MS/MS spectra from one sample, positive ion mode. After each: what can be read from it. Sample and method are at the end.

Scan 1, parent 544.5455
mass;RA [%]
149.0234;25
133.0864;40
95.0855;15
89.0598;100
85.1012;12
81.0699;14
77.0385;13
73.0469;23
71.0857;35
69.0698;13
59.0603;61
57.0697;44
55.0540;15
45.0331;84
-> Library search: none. No confident formula. Small ions: 133.0864 C6H13O3+, 95.0855 C7H11+, 89.0598 C4H9O2+, 85.1012 C6H13+, 81.0699 C6H9+, 77.0385 C6H5+, 71.0857 C5H11+, 69.0698 C5H9+, 59.0603 C2H7N2+, 57.0697 C4H9+, 55.0540 C4H7+, 45.0331 C2H5O+. Elutes at 14.1 min.

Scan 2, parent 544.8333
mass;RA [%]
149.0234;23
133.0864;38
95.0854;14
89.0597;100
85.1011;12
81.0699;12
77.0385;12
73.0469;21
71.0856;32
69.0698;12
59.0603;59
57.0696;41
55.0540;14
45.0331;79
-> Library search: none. No confident formula. Small ions: 133.0864 C6H13O3+, 95.0854 C7H11+, 89.0597 C4H9O2+, 85.1011 C6H13+, 81.0699 C6H9+, 77.0385 C6H5+, 71.0856 C5H11+, 69.0698 C5H9+, 59.0603 C2H7N2+, 57.0696 C4H9+, 55.0540 C4H7+, 45.0331 C2H5O+. Elutes at 14.1 min.

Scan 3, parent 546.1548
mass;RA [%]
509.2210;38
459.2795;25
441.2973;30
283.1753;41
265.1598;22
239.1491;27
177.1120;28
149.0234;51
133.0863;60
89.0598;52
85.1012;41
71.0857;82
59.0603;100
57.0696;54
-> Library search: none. No confident formula. Small ions: 133.0863 C6H13O3+, 89.0598 C4H9O2+, 85.1012 C6H13+, 71.0857 C5H11+, 59.0603 C2H7N2+, 57.0696 C4H9+. Elutes at 14.2 min.

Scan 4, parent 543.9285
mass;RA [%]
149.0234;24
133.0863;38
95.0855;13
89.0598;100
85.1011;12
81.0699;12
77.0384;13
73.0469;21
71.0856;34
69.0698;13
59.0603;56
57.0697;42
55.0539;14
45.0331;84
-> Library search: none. No confident formula. Small ions: 133.0863 C6H13O3+, 95.0855 C7H11+, 89.0598 C4H9O2+, 85.1011 C6H13+, 81.0699 C6H9+, 77.0384 C6H5+, 71.0856 C5H11+, 69.0698 C5H9+, 59.0603 C2H7N2+, 57.0697 C4H9+, 55.0539 C4H7+, 45.0331 C2H5O+. Elutes at 14.2 min.

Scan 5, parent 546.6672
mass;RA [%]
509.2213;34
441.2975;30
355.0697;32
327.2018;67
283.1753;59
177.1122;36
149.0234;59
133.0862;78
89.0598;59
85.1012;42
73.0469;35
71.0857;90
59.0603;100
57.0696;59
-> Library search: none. No confident formula. Small ions: 133.0862 C6H13O3+, 89.0598 C4H9O2+, 85.1012 C6H13+, 71.0857 C5H11+, 59.0603 C2H7N2+, 57.0696 C4H9+. Elutes at 14.2 min.

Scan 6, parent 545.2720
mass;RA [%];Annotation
266.9995;11;
149.0235;25;C8H5O3+
133.0864;35;
95.0855;10;C7H11+
89.0598;100;
85.1012;10;C6H13+
77.0384;11;C6H5+
73.0470;58;
71.0857;26;C5H11+
69.0698;12;C5H9+
59.0603;45;C2H7N2+
57.0697;35;C4H9+
55.0540;11;C4H7+
45.0331;86;C2H5O+
-> Best ion formula, uncertain: C26H37N6O7+. The call may need more than this one scan. Elutes at 14.2 min.

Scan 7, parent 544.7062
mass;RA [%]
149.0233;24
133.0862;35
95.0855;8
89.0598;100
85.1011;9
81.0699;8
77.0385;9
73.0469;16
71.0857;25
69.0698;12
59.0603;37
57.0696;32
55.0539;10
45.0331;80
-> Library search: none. No confident formula. Small ions: 133.0862 C6H13O3+, 95.0855 C7H11+, 89.0598 C4H9O2+, 85.1011 C6H13+, 81.0699 C6H9+, 77.0385 C6H5+, 71.0857 C5H11+, 69.0698 C5H9+, 59.0603 C2H7N2+, 57.0696 C4H9+, 55.0539 C4H7+, 45.0331 C2H5O+. Elutes at 14.3 min.

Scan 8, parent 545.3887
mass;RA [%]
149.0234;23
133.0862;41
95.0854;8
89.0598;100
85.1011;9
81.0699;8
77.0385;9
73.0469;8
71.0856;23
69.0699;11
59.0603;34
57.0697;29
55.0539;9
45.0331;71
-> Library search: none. No confident formula. Small ions: 133.0862 C6H13O3+, 95.0854 C7H11+, 89.0598 C4H9O2+, 85.1011 C6H13+, 81.0699 C6H9+, 77.0385 C6H5+, 71.0856 C5H11+, 69.0699 C5H9+, 59.0603 C2H7N2+, 57.0697 C4H9+, 55.0539 C4H7+, 45.0331 C2H5O+. Elutes at 14.3 min.

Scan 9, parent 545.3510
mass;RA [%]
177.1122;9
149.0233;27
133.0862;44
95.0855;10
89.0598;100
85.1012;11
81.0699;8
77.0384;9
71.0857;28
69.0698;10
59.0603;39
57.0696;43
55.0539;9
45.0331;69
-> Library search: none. No confident formula. Small ions: 133.0862 C6H13O3+, 95.0855 C7H11+, 89.0598 C4H9O2+, 85.1012 C6H13+, 81.0699 C6H9+, 77.0384 C6H5+, 71.0857 C5H11+, 69.0698 C5H9+, 59.0603 C2H7N2+, 57.0696 C4H9+, 55.0539 C4H7+, 45.0331 C2H5O+. Elutes at 14.4 min.

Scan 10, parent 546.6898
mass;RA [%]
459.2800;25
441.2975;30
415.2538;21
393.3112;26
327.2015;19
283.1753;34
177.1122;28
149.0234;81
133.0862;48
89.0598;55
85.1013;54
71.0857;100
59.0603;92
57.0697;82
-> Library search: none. No confident formula. Small ions: 133.0862 C6H13O3+, 89.0598 C4H9O2+, 85.1013 C6H13+, 71.0857 C5H11+, 59.0603 C2H7N2+, 57.0697 C4H9+. Elutes at 14.4 min.

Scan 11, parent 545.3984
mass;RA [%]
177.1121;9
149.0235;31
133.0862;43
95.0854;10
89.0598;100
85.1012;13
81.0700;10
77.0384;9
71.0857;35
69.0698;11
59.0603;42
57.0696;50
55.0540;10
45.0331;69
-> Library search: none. No confident formula. Small ions: 133.0862 C6H13O3+, 95.0854 C7H11+, 89.0598 C4H9O2+, 85.1012 C6H13+, 81.0700 C6H9+, 77.0384 C6H5+, 71.0857 C5H11+, 69.0698 C5H9+, 59.0603 C2H7N2+, 57.0696 C4H9+, 55.0540 C4H7+, 45.0331 C2H5O+. Elutes at 14.4 min.

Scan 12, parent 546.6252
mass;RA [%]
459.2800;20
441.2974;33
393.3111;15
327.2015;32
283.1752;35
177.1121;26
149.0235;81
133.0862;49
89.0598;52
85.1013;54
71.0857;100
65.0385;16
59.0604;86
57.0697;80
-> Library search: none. No confident formula. Small ions: 133.0862 C6H13O3+, 89.0598 C4H9O2+, 85.1013 C6H13+, 71.0857 C5H11+, 65.0385 C5H5+, 59.0604 C2H7N2+, 57.0697 C4H9+. Elutes at 14.4 min.

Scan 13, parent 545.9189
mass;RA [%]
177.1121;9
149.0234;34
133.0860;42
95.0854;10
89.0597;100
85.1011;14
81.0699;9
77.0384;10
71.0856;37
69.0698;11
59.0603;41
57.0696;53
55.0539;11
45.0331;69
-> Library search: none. No confident formula. Small ions: 133.0860 C6H13O3+, 95.0854 C7H11+, 89.0597 C4H9O2+, 85.1011 C6H13+, 81.0699 C6H9+, 77.0384 C6H5+, 71.0856 C5H11+, 69.0698 C5H9+, 59.0603 C2H7N2+, 57.0696 C4H9+, 55.0539 C4H7+, 45.0331 C2H5O+. Elutes at 14.4 min.

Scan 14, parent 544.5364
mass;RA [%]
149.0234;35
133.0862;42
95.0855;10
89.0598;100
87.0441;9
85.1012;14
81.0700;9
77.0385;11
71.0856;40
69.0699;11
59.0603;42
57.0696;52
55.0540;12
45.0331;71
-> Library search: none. No confident formula. Small ions: 133.0862 C6H13O3+, 95.0855 C7H11+, 89.0598 C4H9O2+, 87.0441 C4H7O2+, 85.1012 C6H13+, 81.0700 C6H9+, 77.0385 C6H5+, 71.0856 C5H11+, 69.0699 C5H9+, 59.0603 C2H7N2+, 57.0696 C4H9+, 55.0540 C4H7+, 45.0331 C2H5O+. Elutes at 14.4 min.

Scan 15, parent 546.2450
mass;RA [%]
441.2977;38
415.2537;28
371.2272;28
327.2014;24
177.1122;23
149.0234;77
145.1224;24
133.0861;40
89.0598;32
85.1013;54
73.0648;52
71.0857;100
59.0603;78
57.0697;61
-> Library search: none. No confident formula. Small ions: 145.1224 C8H17O2+, 133.0861 C6H13O3+, 89.0598 C4H9O2+, 85.1013 C6H13+, 73.0648 C4H9O+, 71.0857 C5H11+, 59.0603 C2H7N2+, 57.0697 C4H9+. Elutes at 14.5 min.

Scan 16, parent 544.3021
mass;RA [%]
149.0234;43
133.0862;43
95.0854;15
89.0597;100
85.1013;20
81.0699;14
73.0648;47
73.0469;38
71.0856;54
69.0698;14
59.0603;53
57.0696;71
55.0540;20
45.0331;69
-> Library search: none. No confident formula. Small ions: 133.0862 C6H13O3+, 95.0854 C7H11+, 89.0597 C4H9O2+, 85.1013 C6H13+, 81.0699 C6H9+, 73.0648 C4H9O+, 71.0856 C5H11+, 69.0698 C5H9+, 59.0603 C2H7N2+, 57.0696 C4H9+, 55.0540 C4H7+, 45.0331 C2H5O+. Elutes at 14.5 min.

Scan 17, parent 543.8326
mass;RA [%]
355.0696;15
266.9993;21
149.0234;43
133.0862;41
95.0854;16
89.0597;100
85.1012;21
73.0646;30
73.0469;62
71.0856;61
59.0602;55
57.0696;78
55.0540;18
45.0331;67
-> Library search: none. No confident formula. Small ions: 133.0862 C6H13O3+, 95.0854 C7H11+, 89.0597 C4H9O2+, 85.1012 C6H13+, 73.0646 C4H9O+, 71.0856 C5H11+, 59.0602 C2H7N2+, 57.0696 C4H9+, 55.0540 C4H7+, 45.0331 C2H5O+. Elutes at 14.5 min.

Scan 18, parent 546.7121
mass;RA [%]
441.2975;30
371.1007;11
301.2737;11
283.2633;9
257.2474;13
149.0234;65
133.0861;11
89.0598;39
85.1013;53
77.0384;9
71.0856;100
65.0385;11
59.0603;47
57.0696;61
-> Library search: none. No confident formula. Small ions: 133.0861 C6H13O3+, 89.0598 C4H9O2+, 85.1013 C6H13+, 77.0384 C6H5+, 71.0856 C5H11+, 65.0385 C5H5+, 59.0603 C2H7N2+, 57.0696 C4H9+. Elutes at 14.6 min.

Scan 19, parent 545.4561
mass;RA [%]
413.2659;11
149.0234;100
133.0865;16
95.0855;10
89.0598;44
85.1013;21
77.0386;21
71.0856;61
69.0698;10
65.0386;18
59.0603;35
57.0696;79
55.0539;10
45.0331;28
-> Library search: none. No confident formula. Small ions: 133.0865 C6H13O3+, 95.0855 C7H11+, 89.0598 C4H9O2+, 85.1013 C6H13+, 77.0386 C6H5+, 71.0856 C5H11+, 69.0698 C5H9+, 65.0386 C5H5+, 59.0603 C2H7N2+, 57.0696 C4H9+, 55.0539 C4H7+, 45.0331 C2H5O+. Elutes at 14.6 min.

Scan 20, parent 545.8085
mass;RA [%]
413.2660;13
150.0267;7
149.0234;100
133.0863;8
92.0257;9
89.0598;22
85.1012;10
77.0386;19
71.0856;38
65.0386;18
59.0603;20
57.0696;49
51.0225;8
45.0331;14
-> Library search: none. No confident formula. Small ions: 133.0863 C6H13O3+, 89.0598 C4H9O2+, 85.1012 C6H13+, 77.0386 C6H5+, 71.0856 C5H11+, 65.0386 C5H5+, 59.0603 C2H7N2+, 57.0696 C4H9+, 45.0331 C2H5O+. Elutes at 14.6 min.

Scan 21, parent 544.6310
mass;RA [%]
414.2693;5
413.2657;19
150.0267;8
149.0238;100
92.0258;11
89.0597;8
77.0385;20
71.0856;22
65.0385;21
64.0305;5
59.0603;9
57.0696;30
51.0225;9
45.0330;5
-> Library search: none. No confident formula. Small ions: 89.0597 C4H9O2+, 77.0385 C6H5+, 71.0856 C5H11+, 65.0385 C5H5+, 59.0603 C2H7N2+, 57.0696 C4H9+, 51.0225 C4H3+. Elutes at 14.6 min.

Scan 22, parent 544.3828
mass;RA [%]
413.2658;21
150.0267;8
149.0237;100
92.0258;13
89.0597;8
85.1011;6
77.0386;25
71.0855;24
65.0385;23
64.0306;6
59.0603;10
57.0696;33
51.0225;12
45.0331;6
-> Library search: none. No confident formula. Small ions: 89.0597 C4H9O2+, 85.1011 C6H13+, 77.0386 C6H5+, 71.0855 C5H11+, 65.0385 C5H5+, 59.0603 C2H7N2+, 57.0696 C4H9+, 45.0331 C2H5O+. Elutes at 14.7 min.

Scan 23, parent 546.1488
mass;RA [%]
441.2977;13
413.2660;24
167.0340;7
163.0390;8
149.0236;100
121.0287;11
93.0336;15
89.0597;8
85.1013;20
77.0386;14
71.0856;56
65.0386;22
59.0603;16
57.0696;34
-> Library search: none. No confident formula. Small ions: 93.0336 C6H5O+, 89.0597 C4H9O2+, 85.1013 C6H13+, 77.0386 C6H5+, 71.0856 C5H11+, 65.0386 C5H5+, 59.0603 C2H7N2+, 57.0696 C4H9+. Elutes at 14.7 min.

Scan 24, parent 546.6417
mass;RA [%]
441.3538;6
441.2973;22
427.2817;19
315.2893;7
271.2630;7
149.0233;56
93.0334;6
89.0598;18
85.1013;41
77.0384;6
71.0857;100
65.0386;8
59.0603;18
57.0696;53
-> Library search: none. No confident formula. Small ions: 93.0334 C6H5O+, 89.0598 C4H9O2+, 85.1013 C6H13+, 77.0384 C6H5+, 71.0857 C5H11+, 65.0386 C5H5+, 59.0603 C2H7N2+, 57.0696 C4H9+. Elutes at 14.7 min.

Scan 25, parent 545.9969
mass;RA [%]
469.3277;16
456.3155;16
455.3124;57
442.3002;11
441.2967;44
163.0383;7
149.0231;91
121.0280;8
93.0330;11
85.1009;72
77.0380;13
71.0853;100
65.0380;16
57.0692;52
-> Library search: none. No confident formula. Small ions: 149.0231 C8H5O3+, 85.1009 C6H13+, 71.0853 C5H11+. Elutes at 15.0 min.

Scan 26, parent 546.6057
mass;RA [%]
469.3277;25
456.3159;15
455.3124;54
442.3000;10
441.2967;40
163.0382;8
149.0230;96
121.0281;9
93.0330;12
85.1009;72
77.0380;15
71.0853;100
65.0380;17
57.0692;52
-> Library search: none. No confident formula. Small ions: 149.0230 C8H5O3+, 121.0281 C7H5O2+, 85.1009 C6H13+, 71.0853 C5H11+. Elutes at 15.0 min.

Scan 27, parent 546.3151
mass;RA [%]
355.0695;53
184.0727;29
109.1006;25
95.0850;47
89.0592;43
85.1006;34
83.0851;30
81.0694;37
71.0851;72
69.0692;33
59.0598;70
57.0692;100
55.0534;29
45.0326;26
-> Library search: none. No confident formula. Small ions: 71.0851 C5H11+. Elutes at 15.3 min.

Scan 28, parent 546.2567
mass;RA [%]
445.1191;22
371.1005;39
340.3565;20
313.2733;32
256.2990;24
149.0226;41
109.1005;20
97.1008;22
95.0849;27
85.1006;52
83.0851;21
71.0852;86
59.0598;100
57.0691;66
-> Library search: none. No confident formula. Small ions: 97.1008 C7H13+, 83.0851 C6H11+, 71.0852 C5H11+. Elutes at 15.3 min.

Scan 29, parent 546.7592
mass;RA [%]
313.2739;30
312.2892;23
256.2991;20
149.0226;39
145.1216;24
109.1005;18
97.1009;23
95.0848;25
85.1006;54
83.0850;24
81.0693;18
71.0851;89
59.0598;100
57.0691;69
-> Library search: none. No confident formula. Small ions: 97.1009 C7H13+, 71.0851 C5H11+. Elutes at 15.3 min.

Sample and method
Source given for the study: Water
Method: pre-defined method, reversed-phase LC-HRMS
Material: drinking water passive sampler extract
Repository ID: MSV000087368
